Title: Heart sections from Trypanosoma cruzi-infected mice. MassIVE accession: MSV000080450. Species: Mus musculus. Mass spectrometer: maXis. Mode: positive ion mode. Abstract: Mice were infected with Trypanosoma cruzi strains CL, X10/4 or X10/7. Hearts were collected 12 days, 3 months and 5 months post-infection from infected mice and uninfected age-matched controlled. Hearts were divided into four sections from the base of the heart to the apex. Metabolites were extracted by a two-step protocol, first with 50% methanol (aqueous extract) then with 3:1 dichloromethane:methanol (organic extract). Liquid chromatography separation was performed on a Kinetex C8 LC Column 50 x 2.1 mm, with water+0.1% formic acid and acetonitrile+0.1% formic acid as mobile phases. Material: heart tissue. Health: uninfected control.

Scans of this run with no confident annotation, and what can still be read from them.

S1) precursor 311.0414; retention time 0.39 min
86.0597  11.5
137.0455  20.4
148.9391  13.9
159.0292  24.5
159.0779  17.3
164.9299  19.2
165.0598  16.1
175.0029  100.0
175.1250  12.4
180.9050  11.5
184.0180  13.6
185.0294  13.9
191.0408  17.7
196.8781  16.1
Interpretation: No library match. No confident formula. Fragments with one fitting formula: 86.0597 C4H8NO+.

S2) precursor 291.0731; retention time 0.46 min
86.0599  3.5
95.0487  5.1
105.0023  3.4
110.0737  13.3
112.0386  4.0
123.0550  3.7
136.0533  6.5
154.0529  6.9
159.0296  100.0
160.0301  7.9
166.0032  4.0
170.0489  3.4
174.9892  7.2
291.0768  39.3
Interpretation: Tentatively Inosine, O=c1nc[nH]c2c1ncn2C1OC(CO)C(O)C1O (C10H12N4O5, [M+Na]+). A better scan would help confirm this. Estimated probability 0.65.
Fragment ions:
m/z 95.0487 C6H7O+ (loss of C4H5N4NaO4)
Candidates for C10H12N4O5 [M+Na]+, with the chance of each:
Inosine, O=c1nc[nH]c2c1ncn2C1OC(CO)C(O)C1O 65%
Allopurinol riboside, OCC1OC(n2ncc3c(O)ncnc32)C(O)C1O 3%
not listed 32%

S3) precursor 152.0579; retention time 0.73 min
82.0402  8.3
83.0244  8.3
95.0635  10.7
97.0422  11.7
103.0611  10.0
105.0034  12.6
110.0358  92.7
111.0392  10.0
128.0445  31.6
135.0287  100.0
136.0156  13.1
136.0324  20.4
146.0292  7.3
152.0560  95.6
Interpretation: Ion formula C5H6N5O+; adduct and structure open. A better scan would help confirm this.
